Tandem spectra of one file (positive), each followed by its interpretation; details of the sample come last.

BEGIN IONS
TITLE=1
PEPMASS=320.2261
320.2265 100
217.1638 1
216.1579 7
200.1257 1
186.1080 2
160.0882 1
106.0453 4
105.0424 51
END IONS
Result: Ranked ion formulas (unconfirmed): C19H30NO3+, score 0.37. Eluted at 216 s.

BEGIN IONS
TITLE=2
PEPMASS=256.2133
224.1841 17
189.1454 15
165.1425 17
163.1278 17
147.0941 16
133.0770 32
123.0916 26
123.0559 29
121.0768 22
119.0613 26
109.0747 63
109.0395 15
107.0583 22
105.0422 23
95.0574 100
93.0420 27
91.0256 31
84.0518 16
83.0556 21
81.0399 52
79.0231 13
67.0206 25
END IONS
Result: Precursor loses CH4O to 224.1841. Eluted at 265 s.

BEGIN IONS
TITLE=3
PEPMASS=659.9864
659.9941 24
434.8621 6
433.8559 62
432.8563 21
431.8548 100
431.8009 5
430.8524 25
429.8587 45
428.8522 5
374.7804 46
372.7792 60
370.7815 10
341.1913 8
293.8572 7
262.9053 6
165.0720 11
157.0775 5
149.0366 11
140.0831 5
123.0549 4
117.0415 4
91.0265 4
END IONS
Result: Likely inorganic or metal-containing ion. (p = 0.80). Eluted at 234 s.

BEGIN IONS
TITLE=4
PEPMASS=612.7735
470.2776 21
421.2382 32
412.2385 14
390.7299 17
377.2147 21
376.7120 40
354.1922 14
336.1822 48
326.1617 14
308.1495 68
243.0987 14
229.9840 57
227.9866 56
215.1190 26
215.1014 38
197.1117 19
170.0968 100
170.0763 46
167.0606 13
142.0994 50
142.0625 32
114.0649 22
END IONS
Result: Unassigned. Eluted at 274 s.

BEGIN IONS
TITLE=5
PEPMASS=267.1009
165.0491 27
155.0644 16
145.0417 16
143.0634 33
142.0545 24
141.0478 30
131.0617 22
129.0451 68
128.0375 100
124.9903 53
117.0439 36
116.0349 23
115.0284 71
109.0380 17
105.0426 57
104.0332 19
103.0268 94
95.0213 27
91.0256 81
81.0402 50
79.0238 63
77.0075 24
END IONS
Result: Not annotated. Eluted at 254 s.

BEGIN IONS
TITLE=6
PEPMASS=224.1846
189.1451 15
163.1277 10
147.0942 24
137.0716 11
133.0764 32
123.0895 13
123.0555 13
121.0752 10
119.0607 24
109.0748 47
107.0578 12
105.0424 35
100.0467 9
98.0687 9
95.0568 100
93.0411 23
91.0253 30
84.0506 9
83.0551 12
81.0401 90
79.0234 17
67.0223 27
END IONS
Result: Precursor loses H2O + NH3 to 189.1451. Eluted at 263 s.

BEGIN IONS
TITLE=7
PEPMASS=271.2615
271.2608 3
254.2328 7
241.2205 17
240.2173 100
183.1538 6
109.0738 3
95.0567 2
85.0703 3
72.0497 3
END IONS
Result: Precursor loses CH5N to 240.2173. Eluted at 216 s.

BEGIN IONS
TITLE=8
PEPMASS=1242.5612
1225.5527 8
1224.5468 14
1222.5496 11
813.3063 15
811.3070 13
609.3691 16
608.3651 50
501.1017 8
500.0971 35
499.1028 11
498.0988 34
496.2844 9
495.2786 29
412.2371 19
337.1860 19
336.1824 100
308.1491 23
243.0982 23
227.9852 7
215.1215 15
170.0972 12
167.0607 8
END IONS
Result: Precursor loses H2O to 1224.5468, HF to 1222.5496. Eluted at 275 s.

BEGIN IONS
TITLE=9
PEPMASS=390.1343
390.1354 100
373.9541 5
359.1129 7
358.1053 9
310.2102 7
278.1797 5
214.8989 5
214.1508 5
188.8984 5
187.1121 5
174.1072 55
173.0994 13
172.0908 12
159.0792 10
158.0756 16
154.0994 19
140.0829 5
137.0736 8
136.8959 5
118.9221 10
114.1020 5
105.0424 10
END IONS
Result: Ranked ion formulas (unconfirmed): C19H24N3O2S2+, score 0.19. Precursor loses CH4O to 358.1053. Eluted at 221 s.

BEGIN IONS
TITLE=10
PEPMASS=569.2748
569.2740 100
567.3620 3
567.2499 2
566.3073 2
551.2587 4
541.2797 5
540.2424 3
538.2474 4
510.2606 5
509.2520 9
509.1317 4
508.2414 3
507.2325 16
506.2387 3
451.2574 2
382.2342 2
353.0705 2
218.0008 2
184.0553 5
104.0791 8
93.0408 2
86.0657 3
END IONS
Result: Precursor loses H2O to 551.2587, C2H4O2 to 509.2520. Eluted at 272 s.

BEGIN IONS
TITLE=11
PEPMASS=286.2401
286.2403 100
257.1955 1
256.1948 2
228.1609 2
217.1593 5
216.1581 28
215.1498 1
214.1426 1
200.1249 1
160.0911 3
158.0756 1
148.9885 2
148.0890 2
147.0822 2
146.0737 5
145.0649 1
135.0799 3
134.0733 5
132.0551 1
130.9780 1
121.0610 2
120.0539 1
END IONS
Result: Ranked ion formulas (unconfirmed): C16H32NO3+, score 0.58. Top candidate: [M+H]+ of C16H31NO3. If C16H32NO3+: assigned ions: 228.1609 C12H22NO3+, 216.1581 C11H22NO3+, 135.0799 C9H11O+. Eluted at 213 s.

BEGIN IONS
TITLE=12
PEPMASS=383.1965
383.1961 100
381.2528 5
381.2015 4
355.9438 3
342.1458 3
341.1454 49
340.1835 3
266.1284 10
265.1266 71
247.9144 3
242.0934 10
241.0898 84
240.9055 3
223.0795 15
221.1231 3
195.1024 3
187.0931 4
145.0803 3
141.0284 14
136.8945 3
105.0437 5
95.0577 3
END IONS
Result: Precursor loses C3H6 to 341.1454. Eluted at 262 s.

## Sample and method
Study organism: Rivulariaceae
Acquired on: maXis
Study design: Extracts and solid-phase extraction (SPE) fractions of cyanobacteria (Rivulariaceae) were analysed by LC-MS/MS for molecular networking. The runs include crude extracts, SPE fractions, methanol blanks and QC samples; no treatment comparison is designed.
Method: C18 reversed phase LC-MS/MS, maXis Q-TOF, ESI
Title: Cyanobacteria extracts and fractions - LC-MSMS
